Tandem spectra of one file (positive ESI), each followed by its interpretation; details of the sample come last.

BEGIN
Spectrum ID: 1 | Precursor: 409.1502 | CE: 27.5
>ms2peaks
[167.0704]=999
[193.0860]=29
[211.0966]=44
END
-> Tentative composition C20H25O9+. Confidence 0.52.
Annotated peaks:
- 211.0966 C11H15O4+
- 167.0704 C9H11O3+

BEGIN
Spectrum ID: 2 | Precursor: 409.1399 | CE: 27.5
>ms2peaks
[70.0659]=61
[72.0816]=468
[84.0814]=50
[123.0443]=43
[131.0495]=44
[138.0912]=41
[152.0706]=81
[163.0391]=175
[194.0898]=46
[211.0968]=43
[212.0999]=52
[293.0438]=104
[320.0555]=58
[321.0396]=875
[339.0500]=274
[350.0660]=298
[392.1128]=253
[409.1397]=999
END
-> Tentative composition C22H21N2O6+. Confidence 0.84.
Annotated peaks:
- 409.1397 precursor
- 392.1128 C22H18NO6+ loss of NH3
- 350.0660 C19H12NO6+ loss of C3H9N
- 320.0555 C18H10NO5+ loss of C4H11NO
- 211.0968 C11H15O4+
- 163.0391 C9H7O3+
- 152.0706 C8H10NO2+
- 138.0912 C8H12NO+
- 131.0495 C9H7O+
- 123.0443 C7H7O2+
- 84.0814 C5H10N+
- 72.0816 C4H10N+
- 70.0659 C4H8N+

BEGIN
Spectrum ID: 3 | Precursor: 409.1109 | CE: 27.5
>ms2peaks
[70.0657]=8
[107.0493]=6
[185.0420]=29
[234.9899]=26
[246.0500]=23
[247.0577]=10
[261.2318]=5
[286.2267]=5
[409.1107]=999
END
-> Precursor loses C6H10O5 to 247.0577. Small ions: 107.0493 C7H7O+, 70.0657 C4H8N+.

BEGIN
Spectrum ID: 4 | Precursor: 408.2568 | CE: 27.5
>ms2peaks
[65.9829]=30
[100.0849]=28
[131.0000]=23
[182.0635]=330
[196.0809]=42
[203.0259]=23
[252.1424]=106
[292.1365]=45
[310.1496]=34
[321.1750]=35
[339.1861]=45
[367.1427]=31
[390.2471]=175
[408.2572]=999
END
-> Tentative composition C23H38NO3S+. Confidence 0.73.
Annotated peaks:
- 408.2572 precursor
- 390.2471 C23H36NO2S+ loss of H2O
- 339.1861 C18H29NO3S+•
- 292.1365 C16H22NO2S+
- 252.1424 C14H22NOS+
- 182.0635 C9H12NOS+
Ranked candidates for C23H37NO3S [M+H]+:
- CC(=Cc1csc(C)n1)C(O)CC=CCCCC(C)C(O)C(C)C(=O)C(C)C: 12%
- something else: 88%

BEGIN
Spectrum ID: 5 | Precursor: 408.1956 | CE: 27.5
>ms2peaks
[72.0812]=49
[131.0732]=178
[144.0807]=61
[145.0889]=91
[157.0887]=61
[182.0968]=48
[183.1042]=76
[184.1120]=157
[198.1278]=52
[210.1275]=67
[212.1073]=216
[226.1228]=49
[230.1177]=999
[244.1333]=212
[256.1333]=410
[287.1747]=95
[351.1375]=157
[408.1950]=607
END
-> Candidate ion formulas, none certain: C28H26NO2+, score 0.74; C20H30N3O4S+, score 0.26. Assuming C28H26NO2+: fragment formulas: 351.1375 C25H19O2+, 256.1333 C16H18NO2+, 244.1333 C15H18NO2+, 230.1177 C14H16NO2+, 226.1228 C15H16NO+, 212.1073 C14H14NO+, 210.1275 C15H16N+, 198.1278 C14H16N+, 184.1120 C13H14N+, 182.0968 C13H12N+, 144.0807 C10H10N+, 72.0812 C4H10N+.

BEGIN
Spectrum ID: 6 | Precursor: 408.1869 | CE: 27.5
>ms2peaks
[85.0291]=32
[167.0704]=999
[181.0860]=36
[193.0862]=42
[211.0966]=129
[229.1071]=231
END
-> [M+NH4]+ of C17H26O10; a weak lead is COc1cc(CC(O)CO)cc(OC)c1OC1OC(CO)C(O)C(O)C1O or something close to it. Confidence 0.53.
Annotated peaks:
- 229.1071 C11H17O5+
- 211.0966 C11H15O4+
- 193.0862 C11H13O3+
- 167.0704 C9H11O3+
Ranked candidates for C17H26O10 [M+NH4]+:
- COc1cc(CC(O)CO)cc(OC)c1OC1OC(CO)C(O)C(O)C1O: 53%
- Todatriol glucoside, COc1cc(CC(O)COC2OC(CO)C(O)C(O)C2O)cc(O)c1OC: 10%
- COc1cc(CC(O)COC2OC(CO)C(O)C(O)C2O)cc(OC)c1O: 6%
- something else: 31%

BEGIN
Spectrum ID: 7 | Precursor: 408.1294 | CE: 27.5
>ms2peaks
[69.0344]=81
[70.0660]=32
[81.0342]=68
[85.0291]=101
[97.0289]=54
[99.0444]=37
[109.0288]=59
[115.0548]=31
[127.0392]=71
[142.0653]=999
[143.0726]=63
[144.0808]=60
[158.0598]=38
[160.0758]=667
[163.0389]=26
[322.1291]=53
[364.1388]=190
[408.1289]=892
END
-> Likely formula C19H21NO9 ([M+H]+, ion C19H22NO9+). Confidence 0.88.
Annotated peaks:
- 408.1289 precursor
- 364.1388 C18H22NO7+ loss of CO2
- 322.1291 C16H20NO6+ loss of C3H2O3
- 160.0758 C10H10NO+
- 144.0808 C10H10N+
- 142.0653 C10H8N+
- 127.0392 C6H7O3+
- 109.0288 C6H5O2+
- 97.0289 C5H5O2+
- 85.0291 C4H5O2+
- 81.0342 C5H5O+
- 69.0344 C4H5O+
Ranked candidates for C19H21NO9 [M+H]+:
- O=C(O)CC(=O)OCC1OC(OCc2cnc3ccccc3c2)C(O)C(O)C1O (in silico): 6%
- O=C(O)CC(=O)OCC1OC(OCc2ccc3cccnc3c2)C(O)C(O)C1O (in silico): 4%
- something else: 90%

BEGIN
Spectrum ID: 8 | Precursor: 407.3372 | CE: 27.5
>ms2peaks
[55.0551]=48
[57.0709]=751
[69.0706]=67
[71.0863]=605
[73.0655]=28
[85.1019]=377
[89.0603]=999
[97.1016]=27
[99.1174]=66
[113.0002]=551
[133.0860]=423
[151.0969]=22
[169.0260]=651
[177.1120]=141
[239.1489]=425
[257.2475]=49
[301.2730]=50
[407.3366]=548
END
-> Likely Laureth-5, CCCCCCCCCCCCOCCOCCOCCOCCOCCO or a close isomer (C22H46O6, [M+H]+). Class: Organooxygen compounds. Confidence 0.84.
Annotated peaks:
- 407.3366 precursor
- 257.2475 C16H33O2+
- 239.1489 C10H23O6+
- 99.1174 C7H15+
- 85.1019 C6H13+
- 71.0863 C5H11+
- 69.0706 C5H9+
- 57.0709 C4H9+
- 55.0551 C4H7+
Ranked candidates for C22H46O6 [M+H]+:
- Laureth-5, CCCCCCCCCCCCOCCOCCOCCOCCOCCO: 84%
- something else: 16%

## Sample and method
Species named by the depositors: Selaginella moellendorffii
Acquired on: Q Exactive
Data set: Reference metabolome of Selaginella moellendorffii, several tissues, redundant spectra removed
